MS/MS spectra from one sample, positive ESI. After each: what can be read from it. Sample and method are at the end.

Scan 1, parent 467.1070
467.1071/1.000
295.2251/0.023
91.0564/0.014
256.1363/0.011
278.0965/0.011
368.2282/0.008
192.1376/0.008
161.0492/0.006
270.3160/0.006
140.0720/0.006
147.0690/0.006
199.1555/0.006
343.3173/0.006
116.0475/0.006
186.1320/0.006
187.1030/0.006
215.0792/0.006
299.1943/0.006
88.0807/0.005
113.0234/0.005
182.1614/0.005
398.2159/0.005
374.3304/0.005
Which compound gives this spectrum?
Small ions: 140.0720 C7H10NO2+, 113.0234 C5H5O3+. Retention 870 s.

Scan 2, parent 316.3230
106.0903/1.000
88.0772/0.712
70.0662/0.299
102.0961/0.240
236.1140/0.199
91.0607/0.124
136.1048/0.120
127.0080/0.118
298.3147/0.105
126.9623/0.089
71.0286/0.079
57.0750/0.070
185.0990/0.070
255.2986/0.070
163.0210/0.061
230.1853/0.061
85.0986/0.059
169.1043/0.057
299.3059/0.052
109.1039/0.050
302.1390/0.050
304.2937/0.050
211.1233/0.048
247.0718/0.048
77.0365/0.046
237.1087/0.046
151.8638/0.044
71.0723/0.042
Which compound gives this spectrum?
Likely formula C19H41NO2 ([M+H]+, ion C19H42NO2+). Some main peaks are unassigned, so the spectrum may be mixed. Retention 855 s.

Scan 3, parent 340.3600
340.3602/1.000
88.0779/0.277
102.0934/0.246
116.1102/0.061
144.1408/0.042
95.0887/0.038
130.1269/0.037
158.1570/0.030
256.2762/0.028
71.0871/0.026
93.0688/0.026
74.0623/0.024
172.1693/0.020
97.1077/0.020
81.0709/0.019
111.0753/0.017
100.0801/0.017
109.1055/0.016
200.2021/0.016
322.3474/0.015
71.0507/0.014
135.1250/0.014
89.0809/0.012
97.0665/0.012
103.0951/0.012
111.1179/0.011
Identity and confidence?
Composition C22H46NO+; not identified further. This scan alone may not settle the call. Retention 878 s.

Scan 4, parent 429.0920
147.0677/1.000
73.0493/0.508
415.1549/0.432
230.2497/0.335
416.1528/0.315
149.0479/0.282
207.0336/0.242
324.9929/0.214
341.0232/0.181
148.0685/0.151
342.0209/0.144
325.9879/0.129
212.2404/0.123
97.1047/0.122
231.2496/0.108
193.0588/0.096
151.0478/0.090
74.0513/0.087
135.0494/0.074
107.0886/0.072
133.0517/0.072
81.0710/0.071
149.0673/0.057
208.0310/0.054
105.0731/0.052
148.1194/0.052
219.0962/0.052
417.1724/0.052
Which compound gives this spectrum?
Likely siloxane background ion. Retention 804 s.

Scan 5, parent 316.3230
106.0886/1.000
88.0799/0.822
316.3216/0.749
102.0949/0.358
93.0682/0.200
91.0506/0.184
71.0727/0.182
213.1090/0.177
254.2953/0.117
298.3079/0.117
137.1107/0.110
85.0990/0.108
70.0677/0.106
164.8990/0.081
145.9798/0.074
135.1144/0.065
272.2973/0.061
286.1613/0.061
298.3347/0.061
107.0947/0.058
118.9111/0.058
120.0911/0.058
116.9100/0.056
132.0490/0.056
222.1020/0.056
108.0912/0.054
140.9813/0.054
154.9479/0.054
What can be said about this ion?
Likely formula C19H41NO2 ([M+H]+, ion C19H42NO2+). Some main peaks are unassigned, so the spectrum may be mixed. Retention 854 s.

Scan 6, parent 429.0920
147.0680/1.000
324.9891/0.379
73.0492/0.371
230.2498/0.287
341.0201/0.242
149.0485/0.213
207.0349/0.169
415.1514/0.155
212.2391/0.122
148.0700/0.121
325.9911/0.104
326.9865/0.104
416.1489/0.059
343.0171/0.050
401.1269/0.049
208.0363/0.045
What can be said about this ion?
Likely siloxane background ion. Retention 803 s.

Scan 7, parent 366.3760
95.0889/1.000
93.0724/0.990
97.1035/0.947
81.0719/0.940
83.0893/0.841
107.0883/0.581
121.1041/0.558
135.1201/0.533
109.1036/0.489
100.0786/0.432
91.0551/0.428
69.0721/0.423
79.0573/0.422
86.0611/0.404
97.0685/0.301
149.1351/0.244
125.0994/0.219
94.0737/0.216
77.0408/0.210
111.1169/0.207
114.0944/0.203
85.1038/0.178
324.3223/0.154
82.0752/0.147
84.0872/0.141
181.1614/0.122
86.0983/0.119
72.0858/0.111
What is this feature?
Likely formula C24H47NO ([M+H]+, ion C24H48NO+). Some main peaks are unassigned, so the spectrum may be mixed. Retention 874 s.

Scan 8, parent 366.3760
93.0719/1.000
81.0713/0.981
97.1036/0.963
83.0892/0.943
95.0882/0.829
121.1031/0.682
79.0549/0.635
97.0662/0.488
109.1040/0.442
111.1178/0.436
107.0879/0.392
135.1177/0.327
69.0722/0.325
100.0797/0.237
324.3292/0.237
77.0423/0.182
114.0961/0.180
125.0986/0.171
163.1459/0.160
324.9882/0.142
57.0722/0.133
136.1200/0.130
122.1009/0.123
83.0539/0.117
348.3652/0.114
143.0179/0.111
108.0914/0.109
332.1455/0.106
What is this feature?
Likely formula C24H47NO ([M+H]+, ion C24H48NO+). Some main peaks are unassigned, so the spectrum may be mixed. Retention 878 s.

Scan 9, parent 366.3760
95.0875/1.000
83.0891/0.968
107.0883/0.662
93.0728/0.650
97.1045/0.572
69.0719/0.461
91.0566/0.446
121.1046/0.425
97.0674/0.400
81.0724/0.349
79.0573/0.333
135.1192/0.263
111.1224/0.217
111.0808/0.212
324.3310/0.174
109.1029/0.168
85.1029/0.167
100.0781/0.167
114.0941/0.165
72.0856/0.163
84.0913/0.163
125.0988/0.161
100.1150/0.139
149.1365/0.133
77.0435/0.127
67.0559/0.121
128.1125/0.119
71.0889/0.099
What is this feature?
Ion formula probably C24H48NO+. Some main peaks are unassigned, so the spectrum may be mixed. Retention 877 s.

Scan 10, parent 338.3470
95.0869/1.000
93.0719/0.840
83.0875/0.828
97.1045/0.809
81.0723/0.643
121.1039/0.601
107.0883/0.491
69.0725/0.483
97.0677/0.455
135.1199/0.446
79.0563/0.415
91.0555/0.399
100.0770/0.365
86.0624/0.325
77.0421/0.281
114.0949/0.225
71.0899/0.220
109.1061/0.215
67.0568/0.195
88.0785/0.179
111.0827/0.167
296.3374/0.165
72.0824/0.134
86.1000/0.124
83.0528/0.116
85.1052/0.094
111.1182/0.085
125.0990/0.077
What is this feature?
Small ions: 111.1182 C8H15+, 100.0770 C5H10NO+, 95.0869 C7H11+, 91.0555 C7H7+. Possible markers: 91.0555 (benzyl or tropylium). Retention 798 s.

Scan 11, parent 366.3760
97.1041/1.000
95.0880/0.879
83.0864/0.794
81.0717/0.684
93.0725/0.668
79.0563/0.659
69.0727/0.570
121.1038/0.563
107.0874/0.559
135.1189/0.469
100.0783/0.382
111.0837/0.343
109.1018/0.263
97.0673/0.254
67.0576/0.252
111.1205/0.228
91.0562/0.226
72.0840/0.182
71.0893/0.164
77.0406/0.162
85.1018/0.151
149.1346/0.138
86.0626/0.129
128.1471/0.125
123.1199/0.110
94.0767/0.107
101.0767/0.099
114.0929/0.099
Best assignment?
Ion formula probably C24H48NO+. Some main peaks are unassigned, so the spectrum may be mixed. Retention 875 s.

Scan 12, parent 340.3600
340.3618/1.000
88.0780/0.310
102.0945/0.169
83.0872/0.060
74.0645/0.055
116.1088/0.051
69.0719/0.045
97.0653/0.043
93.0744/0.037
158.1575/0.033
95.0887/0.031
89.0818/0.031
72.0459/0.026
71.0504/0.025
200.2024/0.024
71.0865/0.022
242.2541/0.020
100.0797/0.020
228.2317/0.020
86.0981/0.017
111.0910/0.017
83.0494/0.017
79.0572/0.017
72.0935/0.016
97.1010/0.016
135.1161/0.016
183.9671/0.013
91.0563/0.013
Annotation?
Small ions: 71.0865 C5H11+, 71.0504 C4H7O+. Retention 878 s.

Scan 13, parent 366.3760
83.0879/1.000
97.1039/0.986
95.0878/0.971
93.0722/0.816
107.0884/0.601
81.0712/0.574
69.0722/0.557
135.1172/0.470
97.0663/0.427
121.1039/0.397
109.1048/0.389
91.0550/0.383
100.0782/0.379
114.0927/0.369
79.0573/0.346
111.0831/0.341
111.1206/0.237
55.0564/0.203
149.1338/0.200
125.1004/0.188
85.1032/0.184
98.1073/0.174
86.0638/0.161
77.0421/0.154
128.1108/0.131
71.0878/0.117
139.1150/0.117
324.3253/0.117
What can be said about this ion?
Likely formula C24H47NO ([M+H]+, ion C24H48NO+). Some main peaks are unassigned, so the spectrum may be mixed. Retention 876 s.

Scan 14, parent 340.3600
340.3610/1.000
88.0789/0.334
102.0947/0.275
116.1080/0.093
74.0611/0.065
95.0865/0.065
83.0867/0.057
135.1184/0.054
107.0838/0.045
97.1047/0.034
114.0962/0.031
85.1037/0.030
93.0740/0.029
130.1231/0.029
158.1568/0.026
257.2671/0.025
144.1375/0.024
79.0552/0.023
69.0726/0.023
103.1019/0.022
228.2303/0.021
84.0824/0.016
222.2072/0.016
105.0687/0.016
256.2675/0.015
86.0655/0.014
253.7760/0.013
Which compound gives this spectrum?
Composition C22H46NO+; not identified further. This scan alone may not settle the call. Retention 877 s.

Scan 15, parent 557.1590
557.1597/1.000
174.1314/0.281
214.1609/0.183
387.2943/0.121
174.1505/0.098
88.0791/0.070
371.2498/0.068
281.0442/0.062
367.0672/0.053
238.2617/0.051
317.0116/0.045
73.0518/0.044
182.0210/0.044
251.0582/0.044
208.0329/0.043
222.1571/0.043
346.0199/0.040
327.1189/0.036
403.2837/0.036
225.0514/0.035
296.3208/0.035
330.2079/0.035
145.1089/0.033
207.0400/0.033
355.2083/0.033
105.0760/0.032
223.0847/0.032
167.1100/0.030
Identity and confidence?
Small ions: 174.1505 C9H20NO2+, 145.1089 C5H13N4O+. Retention 835 s.

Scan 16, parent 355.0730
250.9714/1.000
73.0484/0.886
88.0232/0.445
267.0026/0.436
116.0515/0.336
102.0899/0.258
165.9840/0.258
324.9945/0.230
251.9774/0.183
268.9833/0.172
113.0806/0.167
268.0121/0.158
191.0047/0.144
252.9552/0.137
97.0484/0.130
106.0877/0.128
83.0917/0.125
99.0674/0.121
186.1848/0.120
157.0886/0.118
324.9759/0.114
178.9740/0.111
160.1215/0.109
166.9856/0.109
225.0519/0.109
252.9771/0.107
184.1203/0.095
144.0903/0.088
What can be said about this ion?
Small ions: 106.0877 C4H12NO2+. Retention 804 s.

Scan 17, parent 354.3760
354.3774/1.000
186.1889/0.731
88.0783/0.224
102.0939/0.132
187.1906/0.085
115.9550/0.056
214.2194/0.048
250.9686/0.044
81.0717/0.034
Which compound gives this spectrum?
Ion formula probably C23H48NO+. Some main peaks are unassigned, so the spectrum may be mixed. Retention 808 s.

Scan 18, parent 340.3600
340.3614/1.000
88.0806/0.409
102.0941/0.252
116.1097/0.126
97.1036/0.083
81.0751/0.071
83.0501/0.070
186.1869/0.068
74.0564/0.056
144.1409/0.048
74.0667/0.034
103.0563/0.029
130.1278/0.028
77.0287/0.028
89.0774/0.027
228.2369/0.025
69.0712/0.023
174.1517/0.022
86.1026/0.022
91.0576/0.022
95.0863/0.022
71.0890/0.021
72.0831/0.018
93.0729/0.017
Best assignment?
Composition C22H46NO+; not identified further. This scan alone may not settle the call. Retention 876 s.

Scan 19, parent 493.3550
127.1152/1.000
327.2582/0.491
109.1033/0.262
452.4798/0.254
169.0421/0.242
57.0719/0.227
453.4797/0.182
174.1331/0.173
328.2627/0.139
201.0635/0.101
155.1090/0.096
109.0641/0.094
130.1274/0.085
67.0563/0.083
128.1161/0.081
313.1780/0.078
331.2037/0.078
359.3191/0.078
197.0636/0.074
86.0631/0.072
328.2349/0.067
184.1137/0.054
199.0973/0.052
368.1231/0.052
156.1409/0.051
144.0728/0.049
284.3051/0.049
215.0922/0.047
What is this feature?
Ion formula probably C27H50NaO6+. This scan alone may not settle the call. Some main peaks are unassigned, so the spectrum may be mixed. Retention 832 s.

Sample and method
Acquired on: Xevo G2 Q-Tof
Preparation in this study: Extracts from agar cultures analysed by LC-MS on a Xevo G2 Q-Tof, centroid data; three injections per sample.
Sample metadata: run type: medium control; medium: LB
Dataset: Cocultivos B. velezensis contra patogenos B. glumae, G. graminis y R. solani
Keywords: coculture
